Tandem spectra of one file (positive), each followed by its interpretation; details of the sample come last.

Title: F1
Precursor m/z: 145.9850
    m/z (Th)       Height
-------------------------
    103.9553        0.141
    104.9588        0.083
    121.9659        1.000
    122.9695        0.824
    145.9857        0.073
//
Likely inorganic or metal-containing ion. Eluted at 315 s.

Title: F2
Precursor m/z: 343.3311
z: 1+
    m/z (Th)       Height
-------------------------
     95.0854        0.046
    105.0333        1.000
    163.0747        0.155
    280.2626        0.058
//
Candidate ion formulas, none certain: C20H43N2O2+ 0.86. If right, neutral C20H42N2O2, [M+H]+. Under C20H43N2O2+: peaks explained: 280.2626 C18H34NO+, 95.0854 C7H11+. Eluted at 325 s.

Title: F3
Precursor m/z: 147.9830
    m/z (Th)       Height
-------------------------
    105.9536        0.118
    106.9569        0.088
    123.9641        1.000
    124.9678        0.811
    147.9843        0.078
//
Likely inorganic or metal-containing ion. Eluted at 334 s.

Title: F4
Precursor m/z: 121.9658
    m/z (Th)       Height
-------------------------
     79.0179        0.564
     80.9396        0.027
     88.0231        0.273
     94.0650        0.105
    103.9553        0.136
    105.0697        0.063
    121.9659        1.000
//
Losses from the precursor: H2O to 103.9553. Eluted at 362 s.

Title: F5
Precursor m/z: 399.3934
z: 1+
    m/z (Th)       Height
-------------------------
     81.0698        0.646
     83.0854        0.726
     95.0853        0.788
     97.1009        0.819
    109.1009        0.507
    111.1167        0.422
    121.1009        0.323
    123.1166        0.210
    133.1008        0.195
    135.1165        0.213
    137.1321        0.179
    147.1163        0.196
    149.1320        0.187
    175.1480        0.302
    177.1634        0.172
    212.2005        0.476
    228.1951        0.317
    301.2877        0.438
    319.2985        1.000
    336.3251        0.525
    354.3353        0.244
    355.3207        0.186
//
Losses from the precursor: C2H7N to 354.3353. Small ions: 149.1320 C11H17+, 147.1163 C11H15+, 137.1321 C10H17+, 135.1165 C10H15+, 133.1008 C10H13+, 123.1166 C9H15+, 121.1009 C9H13+, 111.1167 C8H15+, 109.1009 C8H13+, 97.1009 C7H13+, 95.0853 C7H11+, 83.0854 C6H11+, 81.0698 C6H9+. Candidate ion formulas, none certain: C24H51N2O2+ 0.34. Eluted at 385 s.

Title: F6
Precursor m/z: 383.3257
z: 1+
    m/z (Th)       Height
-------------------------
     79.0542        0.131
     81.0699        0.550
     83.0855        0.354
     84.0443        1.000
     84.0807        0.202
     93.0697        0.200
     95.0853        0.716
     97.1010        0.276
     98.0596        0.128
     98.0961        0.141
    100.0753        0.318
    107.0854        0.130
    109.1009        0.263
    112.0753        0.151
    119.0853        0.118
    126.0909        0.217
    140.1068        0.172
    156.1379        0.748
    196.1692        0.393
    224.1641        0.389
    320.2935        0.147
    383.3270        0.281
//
Candidate ion formulas, none certain: C22H43N2O3+ 0.80. If right, neutral C22H42N2O3, [M+H]+. Under C22H43N2O3+: fragments: 320.2935 C21H38NO+, 224.1641 C13H22NO2+, 196.1692 C12H22NO+, 156.1379 C9H18NO+, 140.1068 C8H14NO+, 126.0909 C7H12NO+, 119.0853 C9H11+, 112.0753 C6H10NO+, 109.1009 C8H13+, 107.0854 C8H11+, 100.0753 C5H10NO+, 98.0961 C6H12N+, 98.0596 C5H8NO+, 97.1010 C7H13+, 95.0853 C7H11+, 93.0697 C7H9+, 84.0807 C5H10N+, 84.0443 C4H6NO+, 83.0855 C6H11+, 81.0699 C6H9+, 79.0542 C6H7+. Eluted at 395 s.

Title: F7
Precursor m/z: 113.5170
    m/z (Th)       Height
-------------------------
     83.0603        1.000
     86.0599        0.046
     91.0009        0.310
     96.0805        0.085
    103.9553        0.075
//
No annotation. Eluted at 398 s.

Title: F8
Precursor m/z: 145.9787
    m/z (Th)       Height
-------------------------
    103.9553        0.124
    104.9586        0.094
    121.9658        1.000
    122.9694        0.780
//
Likely inorganic or metal-containing ion. Eluted at 399 s.

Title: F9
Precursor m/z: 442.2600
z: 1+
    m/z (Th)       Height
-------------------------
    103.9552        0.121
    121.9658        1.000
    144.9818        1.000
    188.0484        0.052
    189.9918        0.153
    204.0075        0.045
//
Candidate ion formulas, none certain: C23H40NO5S+ 0.62. If right, neutral C23H39NO5S, [M+H]+. Eluted at 416 s.

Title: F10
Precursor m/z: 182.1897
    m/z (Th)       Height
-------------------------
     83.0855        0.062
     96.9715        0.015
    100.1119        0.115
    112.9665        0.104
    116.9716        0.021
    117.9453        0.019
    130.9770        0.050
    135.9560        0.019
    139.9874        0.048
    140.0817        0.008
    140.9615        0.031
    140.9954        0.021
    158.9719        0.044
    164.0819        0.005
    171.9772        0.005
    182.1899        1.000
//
Composition C12H24N+; not identified further. Eluted at 420 s.

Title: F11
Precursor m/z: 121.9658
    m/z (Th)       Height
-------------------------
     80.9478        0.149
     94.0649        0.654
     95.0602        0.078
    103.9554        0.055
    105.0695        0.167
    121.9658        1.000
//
No confident match or formula. Eluted at 435 s.

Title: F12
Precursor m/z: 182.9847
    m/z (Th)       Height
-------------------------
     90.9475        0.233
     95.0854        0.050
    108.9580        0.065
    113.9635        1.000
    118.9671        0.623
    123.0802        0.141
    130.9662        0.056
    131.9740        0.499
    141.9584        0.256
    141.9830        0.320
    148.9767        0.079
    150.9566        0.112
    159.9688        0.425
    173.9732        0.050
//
Likely inorganic or metal-containing ion. Eluted at 512 s.

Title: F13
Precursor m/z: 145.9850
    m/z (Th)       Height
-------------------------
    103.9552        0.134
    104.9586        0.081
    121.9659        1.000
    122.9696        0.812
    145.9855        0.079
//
Likely inorganic or metal-containing ion. Eluted at 530 s.

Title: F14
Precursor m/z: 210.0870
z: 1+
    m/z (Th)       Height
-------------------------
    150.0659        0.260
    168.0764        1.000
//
Likely formula C9H11N3O3 ([M+H]+, ion C9H12N3O3+). Eluted at 579 s.
Assigned peaks: 150.0659 C7H8N3O+ loss of C2H4O2; 168.0764 C7H10N3O2+ loss of C2H2O

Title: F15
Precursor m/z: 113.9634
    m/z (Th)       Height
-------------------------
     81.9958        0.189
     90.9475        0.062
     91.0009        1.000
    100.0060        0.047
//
Likely inorganic or metal-containing ion. A better scan would help confirm this. Eluted at 585 s.

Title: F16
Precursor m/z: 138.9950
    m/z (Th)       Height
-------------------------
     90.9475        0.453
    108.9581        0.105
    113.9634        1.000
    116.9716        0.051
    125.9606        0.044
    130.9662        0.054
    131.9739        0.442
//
Likely inorganic or metal-containing ion. Eluted at 585 s.

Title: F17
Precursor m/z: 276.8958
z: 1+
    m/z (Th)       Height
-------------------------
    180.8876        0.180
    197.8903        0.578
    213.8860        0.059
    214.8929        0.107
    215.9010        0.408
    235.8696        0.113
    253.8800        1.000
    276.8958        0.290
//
Likely inorganic or metal-containing ion. Eluted at 595 s.

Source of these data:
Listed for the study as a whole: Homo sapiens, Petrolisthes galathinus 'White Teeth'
Instrument: Q Exactive
Extract: methanol-water (1:1)
Method: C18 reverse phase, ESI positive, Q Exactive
Title: phase2 1000 teeth
